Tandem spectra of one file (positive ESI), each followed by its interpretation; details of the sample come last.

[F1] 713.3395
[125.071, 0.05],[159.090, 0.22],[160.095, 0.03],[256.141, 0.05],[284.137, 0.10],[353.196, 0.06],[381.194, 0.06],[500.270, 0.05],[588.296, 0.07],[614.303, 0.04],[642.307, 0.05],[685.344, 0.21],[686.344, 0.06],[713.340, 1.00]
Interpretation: Mass differences fit CO to 685.344. Ion formula probably C37H45N8O7+. (p = 0.75). tR 3.9 min.

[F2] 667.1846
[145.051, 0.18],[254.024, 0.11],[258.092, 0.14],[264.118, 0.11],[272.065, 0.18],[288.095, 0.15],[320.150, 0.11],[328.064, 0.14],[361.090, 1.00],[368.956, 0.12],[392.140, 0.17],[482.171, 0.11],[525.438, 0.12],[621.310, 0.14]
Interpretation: Ion formula probably C30H35O17+. (p = 0.83). tR 3.4 min.

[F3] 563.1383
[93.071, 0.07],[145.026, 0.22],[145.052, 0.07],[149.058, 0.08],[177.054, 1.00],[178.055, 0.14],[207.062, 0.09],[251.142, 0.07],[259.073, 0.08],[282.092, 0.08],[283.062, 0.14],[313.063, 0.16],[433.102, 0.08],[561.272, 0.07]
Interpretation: Ion formula probably C26H27O14+. (p = 0.61). tR 2.4 min.

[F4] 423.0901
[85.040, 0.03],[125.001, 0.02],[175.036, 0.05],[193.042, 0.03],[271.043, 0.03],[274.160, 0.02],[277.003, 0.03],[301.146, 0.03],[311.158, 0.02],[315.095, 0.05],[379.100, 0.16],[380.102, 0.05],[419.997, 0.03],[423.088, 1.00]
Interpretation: Mass differences fit CO2 to 379.100. Ion formula probably C17H20NaO11+. This scan alone may not settle the call. tR 2.5 min.

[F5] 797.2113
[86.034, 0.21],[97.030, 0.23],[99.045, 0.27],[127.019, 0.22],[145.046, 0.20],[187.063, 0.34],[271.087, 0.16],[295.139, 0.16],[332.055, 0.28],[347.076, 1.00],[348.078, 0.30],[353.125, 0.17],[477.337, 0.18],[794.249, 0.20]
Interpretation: Ion formula probably C35H41O21+. (p = 0.61). tR 3.3 min.

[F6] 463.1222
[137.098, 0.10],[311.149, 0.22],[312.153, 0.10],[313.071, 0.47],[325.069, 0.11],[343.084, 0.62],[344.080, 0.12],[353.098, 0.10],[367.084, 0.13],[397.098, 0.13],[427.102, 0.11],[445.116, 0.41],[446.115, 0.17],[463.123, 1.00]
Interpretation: Mass differences fit 2 H2O to 427.102. The ion is C22H23O11+. This scan alone may not settle the call. tR 2.4 min.

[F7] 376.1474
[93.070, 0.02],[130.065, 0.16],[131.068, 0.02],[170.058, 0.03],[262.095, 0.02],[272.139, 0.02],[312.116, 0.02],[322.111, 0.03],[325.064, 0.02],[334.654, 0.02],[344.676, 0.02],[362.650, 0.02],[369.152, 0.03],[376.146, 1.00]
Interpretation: Ion formula probably C22H22N3OS+. (p = 0.59). tR 3.9 min.

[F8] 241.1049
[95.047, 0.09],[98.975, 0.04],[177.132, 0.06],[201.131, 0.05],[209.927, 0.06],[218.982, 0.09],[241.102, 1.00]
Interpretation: Mass differences fit C6H10O4 to 95.047. The ion is C10H18NaO5+. Another ion of the same compound would help confirm this. tR 2.8 min.

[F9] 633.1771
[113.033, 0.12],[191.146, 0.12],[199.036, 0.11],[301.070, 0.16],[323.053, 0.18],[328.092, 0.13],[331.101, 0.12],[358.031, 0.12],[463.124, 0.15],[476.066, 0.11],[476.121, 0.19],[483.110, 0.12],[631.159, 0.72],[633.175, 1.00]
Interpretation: Ion formula probably C28H34NaO15+. (p = 0.56). tR 2.8 min.

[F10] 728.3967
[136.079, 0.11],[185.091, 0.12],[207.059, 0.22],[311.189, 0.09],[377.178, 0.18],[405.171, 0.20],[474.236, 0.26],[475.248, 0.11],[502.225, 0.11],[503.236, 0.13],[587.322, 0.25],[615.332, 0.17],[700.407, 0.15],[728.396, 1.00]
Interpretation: Ion formula probably C36H54N7O9+. (p = 0.58). tR 3.8 min.
Structure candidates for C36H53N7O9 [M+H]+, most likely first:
- CC(C)CC1NC(=O)C(Cc2ccc(O)cc2)NC(=O)CNC(=O)C(CO)NC(=O)C2CCCN2C(=O)C2CCCN2C(=O)C(CC(C)C)NC1=O, p=0.20
- Citrusin III, CC(C)CC1NC(=O)C2CCCN2C(=O)C(CO)NC(=O)CNC(=O)C(Cc2ccc(O)cc2)NC(=O)C2CCCN2C(=O)C(CC(C)C)NC1=O, p=0.13
- other, p=0.67

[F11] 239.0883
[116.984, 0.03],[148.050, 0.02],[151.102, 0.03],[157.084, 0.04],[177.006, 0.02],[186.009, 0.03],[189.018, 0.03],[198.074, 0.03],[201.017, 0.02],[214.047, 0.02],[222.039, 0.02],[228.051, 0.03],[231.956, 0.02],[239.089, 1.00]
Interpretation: The ion is C10H16NaO5+. Another ion of the same compound would help confirm this. tR 2.9 min.

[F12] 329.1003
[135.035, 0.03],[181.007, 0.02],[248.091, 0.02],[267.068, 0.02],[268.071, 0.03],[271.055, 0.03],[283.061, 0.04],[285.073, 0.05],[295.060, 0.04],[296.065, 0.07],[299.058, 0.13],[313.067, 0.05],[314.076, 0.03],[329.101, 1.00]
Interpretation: Likely formula C18H16O6 ([M+H]+, ion C18H17O6+). tR 4.1 min.

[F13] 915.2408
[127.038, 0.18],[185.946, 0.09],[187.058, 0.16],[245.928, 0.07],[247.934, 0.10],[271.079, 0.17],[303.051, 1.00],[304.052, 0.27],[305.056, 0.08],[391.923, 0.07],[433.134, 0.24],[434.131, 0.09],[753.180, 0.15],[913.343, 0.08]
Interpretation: Ion formula probably C39H47O25+. Likely class: Flavonoids. (p = 0.83). tR 2.6 min.

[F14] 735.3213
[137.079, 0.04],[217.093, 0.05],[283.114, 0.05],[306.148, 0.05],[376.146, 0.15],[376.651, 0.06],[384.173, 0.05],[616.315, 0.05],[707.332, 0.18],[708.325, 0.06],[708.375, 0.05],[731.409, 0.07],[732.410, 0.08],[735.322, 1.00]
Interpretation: Likely formula C37H44N8O7 ([M+Na]+, ion C37H44N8NaO7+). Another ion of the same compound would help confirm this. (p = 0.90). tR 3.8 min.

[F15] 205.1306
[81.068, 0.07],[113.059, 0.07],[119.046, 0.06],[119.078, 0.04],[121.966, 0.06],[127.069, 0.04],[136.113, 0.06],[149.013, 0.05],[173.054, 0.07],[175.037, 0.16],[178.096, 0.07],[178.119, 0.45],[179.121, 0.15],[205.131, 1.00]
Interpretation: Mass differences fit HCN to 178.119. The ion is C10H18N2NaO+. This scan alone may not settle the call. tR 2.9 min.

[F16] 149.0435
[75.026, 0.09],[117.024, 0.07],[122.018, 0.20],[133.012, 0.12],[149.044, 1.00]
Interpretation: Ion formula probably C5H9O5+. This scan alone may not settle the call. tR 2.4 min.

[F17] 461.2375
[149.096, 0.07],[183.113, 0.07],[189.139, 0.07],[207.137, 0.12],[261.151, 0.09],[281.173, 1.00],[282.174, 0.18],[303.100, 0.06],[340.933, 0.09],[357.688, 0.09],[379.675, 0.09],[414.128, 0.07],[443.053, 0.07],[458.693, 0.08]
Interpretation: Mass differences fit C6H12O6 to 281.173. Ion formula probably C22H37O10+. (p = 0.61). tR 3.8 min.

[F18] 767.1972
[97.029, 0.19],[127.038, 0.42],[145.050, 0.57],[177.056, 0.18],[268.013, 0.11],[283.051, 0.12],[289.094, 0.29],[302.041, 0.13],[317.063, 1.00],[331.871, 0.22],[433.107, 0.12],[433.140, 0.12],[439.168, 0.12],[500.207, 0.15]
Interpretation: Ion formula probably C34H39O20+. This scan alone may not settle the call. (p = 0.79). tR 3.1 min.

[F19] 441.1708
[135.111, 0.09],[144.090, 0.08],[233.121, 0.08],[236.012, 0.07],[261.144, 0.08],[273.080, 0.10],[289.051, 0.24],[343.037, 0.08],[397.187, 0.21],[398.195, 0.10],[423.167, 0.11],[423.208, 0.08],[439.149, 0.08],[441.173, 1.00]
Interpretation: Ion formula probably C19H30NaO10+. This scan alone may not settle the call. tR 2.6 min.

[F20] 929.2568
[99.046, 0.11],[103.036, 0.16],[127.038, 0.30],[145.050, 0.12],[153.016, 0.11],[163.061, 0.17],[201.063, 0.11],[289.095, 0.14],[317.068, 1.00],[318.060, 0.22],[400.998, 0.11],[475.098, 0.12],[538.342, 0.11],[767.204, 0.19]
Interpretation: Mass differences fit C6H10O5 to 767.204. Likely formula C40H52O27 ([M+H-2H2O]+, ion C40H49O25+). tR 2.7 min.

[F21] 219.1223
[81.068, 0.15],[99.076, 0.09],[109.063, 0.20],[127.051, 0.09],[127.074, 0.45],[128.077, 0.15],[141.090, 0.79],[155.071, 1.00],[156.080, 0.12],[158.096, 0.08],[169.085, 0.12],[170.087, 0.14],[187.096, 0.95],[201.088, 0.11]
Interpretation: Mass differences fit CH4O to 187.096. Likely formula C10H18O5 ([M+H]+, ion C10H19O5+). This scan alone may not settle the call. (p = 0.87). tR 2.8 min.

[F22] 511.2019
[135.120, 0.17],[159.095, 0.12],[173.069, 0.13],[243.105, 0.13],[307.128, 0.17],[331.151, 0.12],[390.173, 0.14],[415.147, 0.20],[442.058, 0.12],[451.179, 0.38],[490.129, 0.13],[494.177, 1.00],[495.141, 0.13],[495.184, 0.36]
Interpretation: Mass differences fit NH3 to 494.177, C2H4O2 to 451.179. Ranked ion formulas (unconfirmed): C22H31N4O10+ (score 0.19, explains 70%). tR 3.0 min.

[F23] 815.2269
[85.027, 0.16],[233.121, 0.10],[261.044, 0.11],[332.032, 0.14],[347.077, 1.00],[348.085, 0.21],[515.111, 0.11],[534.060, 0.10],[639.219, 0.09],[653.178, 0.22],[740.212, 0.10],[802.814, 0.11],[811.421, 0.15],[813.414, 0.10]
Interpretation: Ion formula probably C35H43O22+. (p = 0.55). tR 2.5 min.
Structure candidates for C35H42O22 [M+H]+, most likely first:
- COc1cc(-c2oc3c(OC)c(O)cc(O)c3c(=O)c2OC2OC(COC(=O)CC(C)(O)CC(=O)OC3OC(CO)C(O)C(O)C3O)C(O)C(O)C2O)ccc1O, p=0.11
- other, p=0.89

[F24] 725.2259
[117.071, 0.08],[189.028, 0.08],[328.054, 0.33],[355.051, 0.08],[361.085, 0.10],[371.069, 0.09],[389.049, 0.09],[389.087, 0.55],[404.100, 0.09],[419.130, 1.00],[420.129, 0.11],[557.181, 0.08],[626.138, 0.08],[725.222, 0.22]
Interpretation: Likely formula C33H40O18 ([M+H]+, ion C33H41O18+). This scan alone may not settle the call. (p = 0.73). tR 4.1 min.
Structure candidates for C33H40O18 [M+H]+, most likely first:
- Natsudaidain 3-(4-O-3-hydroxy-3-methylglutaroylglucoside), COc1ccc(-c2oc3c(OC)c(OC)c(OC)c(OC)c3c(=O)c2OC2OC(CO)C(OC(=O)CC(C)(O)CC(=O)O)C(O)C2O)cc1OC, p=0.12
- COc1ccc(-c2oc3c(OC)c(OC)c(OC)c(OC)c3c(=O)c2OC2OC(COC(=O)CC(C)(O)CC(=O)O)C(O)C(O)C2O)cc1OC, p=0.10
- other, p=0.78

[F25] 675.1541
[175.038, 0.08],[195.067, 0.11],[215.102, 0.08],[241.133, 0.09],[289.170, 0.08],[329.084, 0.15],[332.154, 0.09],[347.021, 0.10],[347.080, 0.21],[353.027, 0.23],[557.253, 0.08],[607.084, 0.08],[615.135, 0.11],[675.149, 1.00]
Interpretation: Mass differences fit C2H4O2 to 615.135. Ion formula probably C29H32NaO17+. (p = 0.80). tR 2.9 min.

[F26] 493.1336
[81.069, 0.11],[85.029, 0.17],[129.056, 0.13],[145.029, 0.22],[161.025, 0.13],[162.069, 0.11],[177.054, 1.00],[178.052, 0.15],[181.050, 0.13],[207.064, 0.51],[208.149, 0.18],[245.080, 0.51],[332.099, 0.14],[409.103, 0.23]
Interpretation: Ion formula probably C23H25O12+. (p = 0.90). tR 2.9 min.

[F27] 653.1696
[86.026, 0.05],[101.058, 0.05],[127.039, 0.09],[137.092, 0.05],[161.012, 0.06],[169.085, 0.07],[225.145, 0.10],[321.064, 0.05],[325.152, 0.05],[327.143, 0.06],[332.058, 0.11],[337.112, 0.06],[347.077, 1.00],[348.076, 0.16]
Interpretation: Tentatively COc1cc(-c2oc3c(OC)c(O)cc(O)c3c(=O)c2OC2OC(COC(=O)CC(C)(O)CC(=O)O)C(O)C(O)C2O)ccc1O or a related isomer (C29H32O17, [M+H]+). (p = 0.51). tR 2.6 min.

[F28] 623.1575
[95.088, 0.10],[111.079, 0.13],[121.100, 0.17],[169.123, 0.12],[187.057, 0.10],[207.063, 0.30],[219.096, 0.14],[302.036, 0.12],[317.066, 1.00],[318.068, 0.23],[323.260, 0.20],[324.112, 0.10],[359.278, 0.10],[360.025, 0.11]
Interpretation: Ion formula probably C28H31O16+. (p = 0.58). tR 2.8 min.

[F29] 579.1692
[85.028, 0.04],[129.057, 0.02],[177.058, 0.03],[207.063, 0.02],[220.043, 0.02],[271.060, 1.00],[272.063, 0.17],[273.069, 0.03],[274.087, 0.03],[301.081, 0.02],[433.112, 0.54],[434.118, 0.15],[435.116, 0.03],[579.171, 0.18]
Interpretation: Mass differences fit C6H10O4 to 433.112. Tentatively Isorhoifolin, CC1OC(OCC2OC(Oc3cc(O)c4c(=O)cc(-c5ccc(O)cc5)oc4c3)C(O)C(O)C2O)C(O)C(O)C1O or a related isomer (C27H30O14, [M+H]+). (p = 0.67). tR 2.6 min.
Structure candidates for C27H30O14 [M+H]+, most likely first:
- Isorhoifolin, CC1OC(OCC2OC(Oc3cc(O)c4c(=O)cc(-c5ccc(O)cc5)oc4c3)C(O)C(O)C2O)C(O)C(O)C1O, p=0.67
- other, p=0.33

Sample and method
Organism or sample type: Citrus sinensis
Instrument: maXis 4G
Sample: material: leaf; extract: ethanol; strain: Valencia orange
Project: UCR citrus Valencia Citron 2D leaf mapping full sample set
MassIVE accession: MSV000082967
